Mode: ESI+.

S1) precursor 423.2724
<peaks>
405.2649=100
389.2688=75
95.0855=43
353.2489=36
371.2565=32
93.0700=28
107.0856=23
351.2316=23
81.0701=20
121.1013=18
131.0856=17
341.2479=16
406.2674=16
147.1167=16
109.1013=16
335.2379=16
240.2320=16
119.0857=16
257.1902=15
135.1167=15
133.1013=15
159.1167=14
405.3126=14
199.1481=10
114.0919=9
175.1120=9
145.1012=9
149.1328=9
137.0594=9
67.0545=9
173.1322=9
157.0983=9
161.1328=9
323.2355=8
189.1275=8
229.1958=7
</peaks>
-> Likely formula C24H38O6 ([M+H]+, ion C24H39O6+). This scan alone may not settle the call. Confidence 0.82. Elutes at 4.2 min.

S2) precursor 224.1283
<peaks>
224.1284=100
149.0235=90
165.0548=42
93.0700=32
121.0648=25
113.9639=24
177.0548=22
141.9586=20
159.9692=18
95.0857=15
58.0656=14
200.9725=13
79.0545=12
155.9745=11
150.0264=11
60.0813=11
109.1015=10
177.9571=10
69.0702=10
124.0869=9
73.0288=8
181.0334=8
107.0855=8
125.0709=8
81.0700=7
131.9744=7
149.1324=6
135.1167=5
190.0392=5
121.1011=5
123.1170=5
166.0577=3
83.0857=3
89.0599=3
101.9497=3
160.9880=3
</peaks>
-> Neutral losses: C3H9N to 165.0548, C5H7NO3 to 95.0857. Best ion formula, uncertain: C12H18NO3+. This scan alone may not settle the call. Elutes at 4.4 min.

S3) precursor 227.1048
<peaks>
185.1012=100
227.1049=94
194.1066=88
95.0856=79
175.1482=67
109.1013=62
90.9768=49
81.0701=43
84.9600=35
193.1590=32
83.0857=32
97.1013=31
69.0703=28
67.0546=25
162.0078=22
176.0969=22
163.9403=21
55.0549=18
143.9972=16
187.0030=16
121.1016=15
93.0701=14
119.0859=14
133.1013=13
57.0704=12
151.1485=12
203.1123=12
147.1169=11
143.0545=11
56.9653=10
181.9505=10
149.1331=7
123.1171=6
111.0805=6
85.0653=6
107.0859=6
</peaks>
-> Best ion formula, uncertain: C13H16NaO2+. This ion alone may not settle the call. Elutes at 4.2 min.

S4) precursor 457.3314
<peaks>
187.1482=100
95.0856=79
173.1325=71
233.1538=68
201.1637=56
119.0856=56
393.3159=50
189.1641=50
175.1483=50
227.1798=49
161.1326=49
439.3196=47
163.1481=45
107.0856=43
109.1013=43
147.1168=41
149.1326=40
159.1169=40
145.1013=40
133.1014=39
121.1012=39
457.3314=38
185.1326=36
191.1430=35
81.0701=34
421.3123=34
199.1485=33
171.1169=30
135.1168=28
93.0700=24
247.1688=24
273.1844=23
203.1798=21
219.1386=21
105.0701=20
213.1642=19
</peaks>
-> Neutral losses: H2O to 439.3196, 2 H2O to 421.3123, CH2O2 + H2O to 393.3159. By mass alone: 173.1325 C13H17+, 119.0856 C9H11+, 95.0856 C7H11+. No formula scored well. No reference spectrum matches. Elutes at 4.3 min.

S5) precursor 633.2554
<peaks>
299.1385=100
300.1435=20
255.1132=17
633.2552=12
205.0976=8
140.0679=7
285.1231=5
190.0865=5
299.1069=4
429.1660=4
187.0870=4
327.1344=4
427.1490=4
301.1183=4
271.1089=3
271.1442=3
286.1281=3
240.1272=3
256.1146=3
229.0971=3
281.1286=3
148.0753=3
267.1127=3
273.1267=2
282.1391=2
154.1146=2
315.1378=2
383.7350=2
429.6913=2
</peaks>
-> Best ion formula, uncertain: C33H37N4O9+. Confidence 0.66. Elutes at 4.4 min.

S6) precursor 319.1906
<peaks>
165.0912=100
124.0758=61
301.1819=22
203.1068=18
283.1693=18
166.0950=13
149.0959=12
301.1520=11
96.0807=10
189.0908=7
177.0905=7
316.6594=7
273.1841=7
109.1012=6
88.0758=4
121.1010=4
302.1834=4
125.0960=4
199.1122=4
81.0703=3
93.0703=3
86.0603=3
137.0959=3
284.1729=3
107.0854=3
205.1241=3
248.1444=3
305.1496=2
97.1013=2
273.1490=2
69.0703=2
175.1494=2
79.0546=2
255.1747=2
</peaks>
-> Neutral losses: 2 H2O to 283.1693. Likely formula C19H26O4 ([M+H]+, ion C19H27O4+). Confidence 0.86. Elutes at 4.3 min.
Structure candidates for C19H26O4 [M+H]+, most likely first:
Cc1c(C)c2c(c(C)c1O)C=CC(C)(CCCC(C)C(=O)O)O2 (in silico) 0.11
other 0.89

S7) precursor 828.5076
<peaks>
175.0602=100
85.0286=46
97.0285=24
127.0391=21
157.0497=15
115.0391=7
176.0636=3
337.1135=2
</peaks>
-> Likely formula C43H70O14 ([M+NH4]+, ion C43H74NO14+). Confidence 0.88. Elutes at 4.4 min.

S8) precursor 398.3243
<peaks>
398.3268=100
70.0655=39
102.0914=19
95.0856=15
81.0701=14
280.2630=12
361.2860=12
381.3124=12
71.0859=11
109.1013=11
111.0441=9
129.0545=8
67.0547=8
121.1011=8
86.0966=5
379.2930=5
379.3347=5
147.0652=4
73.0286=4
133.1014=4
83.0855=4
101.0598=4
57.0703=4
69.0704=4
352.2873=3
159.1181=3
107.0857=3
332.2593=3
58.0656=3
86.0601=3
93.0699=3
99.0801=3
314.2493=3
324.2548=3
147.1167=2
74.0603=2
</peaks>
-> Best ion formula, uncertain: C23H44NO4+. This scan alone may not settle the call. Confidence 0.72. Elutes at 4.3 min.

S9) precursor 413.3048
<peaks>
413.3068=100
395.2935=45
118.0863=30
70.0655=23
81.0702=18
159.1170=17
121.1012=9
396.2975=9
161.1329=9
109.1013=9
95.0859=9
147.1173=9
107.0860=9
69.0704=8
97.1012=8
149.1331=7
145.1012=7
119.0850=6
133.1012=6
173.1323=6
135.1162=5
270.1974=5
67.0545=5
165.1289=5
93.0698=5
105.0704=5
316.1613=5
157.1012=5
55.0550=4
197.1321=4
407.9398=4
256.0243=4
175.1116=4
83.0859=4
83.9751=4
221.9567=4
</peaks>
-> Neutral losses: H2O to 395.2935. By mass alone: 118.0863 C5H12NO2+, 81.0702 C6H9+, 70.0655 C4H8N+. Often a marker: 70.0655 (proline immonium); isomers are possible. No formula scored well. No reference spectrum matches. Elutes at 4.3 min.

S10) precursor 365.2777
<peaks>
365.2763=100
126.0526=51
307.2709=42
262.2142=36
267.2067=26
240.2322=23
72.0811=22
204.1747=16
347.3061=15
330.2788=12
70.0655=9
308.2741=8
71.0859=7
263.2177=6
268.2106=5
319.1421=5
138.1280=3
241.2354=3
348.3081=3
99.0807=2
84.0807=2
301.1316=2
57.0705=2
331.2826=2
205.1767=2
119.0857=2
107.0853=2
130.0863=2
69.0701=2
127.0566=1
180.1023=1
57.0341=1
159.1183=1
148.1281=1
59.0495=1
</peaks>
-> Tentatively Lauramidopropyl betaine, CCCCCCCCCCCC(=O)NCCC[N+](C)(C)CC(=O)[O-] or a related isomer (C19H38N2O3, [M+Na]+). This ion alone may not settle the call. Confidence 0.70. Elutes at 4.3 min.

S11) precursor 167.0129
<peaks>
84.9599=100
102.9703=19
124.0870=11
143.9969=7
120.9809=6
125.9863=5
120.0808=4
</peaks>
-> Probably not a sample metabolite as such: calcium adduct ion, CaC5H7N2O2+. Confidence 0.86. Elutes at 4.2 min.

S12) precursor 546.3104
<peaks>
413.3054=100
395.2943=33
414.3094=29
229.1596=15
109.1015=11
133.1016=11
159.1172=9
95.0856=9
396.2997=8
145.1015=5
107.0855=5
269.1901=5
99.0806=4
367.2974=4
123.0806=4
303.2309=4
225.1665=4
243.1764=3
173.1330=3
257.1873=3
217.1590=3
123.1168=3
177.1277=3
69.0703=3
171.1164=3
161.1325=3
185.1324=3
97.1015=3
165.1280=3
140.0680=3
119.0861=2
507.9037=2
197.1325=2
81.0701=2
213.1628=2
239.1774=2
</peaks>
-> Best ion formula, uncertain: C27H48NO8S+. Elutes at 4.2 min.

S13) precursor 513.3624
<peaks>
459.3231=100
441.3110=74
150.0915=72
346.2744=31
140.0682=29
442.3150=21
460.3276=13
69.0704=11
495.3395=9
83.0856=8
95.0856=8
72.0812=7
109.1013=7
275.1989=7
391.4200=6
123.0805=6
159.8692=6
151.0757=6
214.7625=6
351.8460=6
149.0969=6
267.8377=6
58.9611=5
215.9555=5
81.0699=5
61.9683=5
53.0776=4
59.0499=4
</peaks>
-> By mass alone: 150.0915 C9H12NO+, 83.0856 C6H11+, 69.0704 C5H9+. No formula scored well. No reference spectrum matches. Elutes at 4.1 min.

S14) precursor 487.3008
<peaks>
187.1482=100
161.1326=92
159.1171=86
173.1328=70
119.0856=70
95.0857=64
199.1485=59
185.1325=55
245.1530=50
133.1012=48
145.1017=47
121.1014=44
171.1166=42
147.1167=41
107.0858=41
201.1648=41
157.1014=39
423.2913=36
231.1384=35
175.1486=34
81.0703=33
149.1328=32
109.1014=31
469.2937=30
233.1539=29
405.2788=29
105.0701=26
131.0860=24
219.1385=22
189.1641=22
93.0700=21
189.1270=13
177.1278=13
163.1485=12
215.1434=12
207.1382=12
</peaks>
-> By mass alone: 173.1328 C13H17+, 161.1326 C12H17+, 159.1171 C12H15+. Candidate ion formulas, none certain: C24H43N2O8+ (96% of fragment height). The first would be C24H42N2O8 as [M+H]+. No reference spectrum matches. Elutes at 4.1 min.

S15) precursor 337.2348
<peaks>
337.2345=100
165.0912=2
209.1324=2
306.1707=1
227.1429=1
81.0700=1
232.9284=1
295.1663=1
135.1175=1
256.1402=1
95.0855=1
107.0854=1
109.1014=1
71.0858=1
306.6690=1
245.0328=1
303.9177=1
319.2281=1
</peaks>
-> Ion formula C18H34NaO4+; adduct and structure open. This scan alone may not settle the call. Elutes at 4.3 min.

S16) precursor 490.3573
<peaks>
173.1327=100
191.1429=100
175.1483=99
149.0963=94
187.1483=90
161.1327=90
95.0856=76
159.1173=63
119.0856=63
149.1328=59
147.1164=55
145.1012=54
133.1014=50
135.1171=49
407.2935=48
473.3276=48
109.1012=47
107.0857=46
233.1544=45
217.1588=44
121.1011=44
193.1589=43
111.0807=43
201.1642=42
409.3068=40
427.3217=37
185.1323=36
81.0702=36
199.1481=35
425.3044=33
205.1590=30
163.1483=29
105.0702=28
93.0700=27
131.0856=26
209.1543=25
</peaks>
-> By mass alone: 173.1327 C13H17+, 161.1327 C12H17+, 149.0963 C10H13O+. Candidate ion formulas, none certain: C26H52NO5S+ (96% of fragment height). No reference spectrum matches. Elutes at 4.3 min.

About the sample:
Organism or sample type: Mus musculus
MS platform: Q Exactive
Study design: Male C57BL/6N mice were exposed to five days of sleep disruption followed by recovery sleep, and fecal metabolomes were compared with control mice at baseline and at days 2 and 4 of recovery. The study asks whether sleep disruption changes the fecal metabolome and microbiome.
Strain: C57BL/6N
Material: feces
Method: C18 UHPLC, Q Exactive, positive mode
Project: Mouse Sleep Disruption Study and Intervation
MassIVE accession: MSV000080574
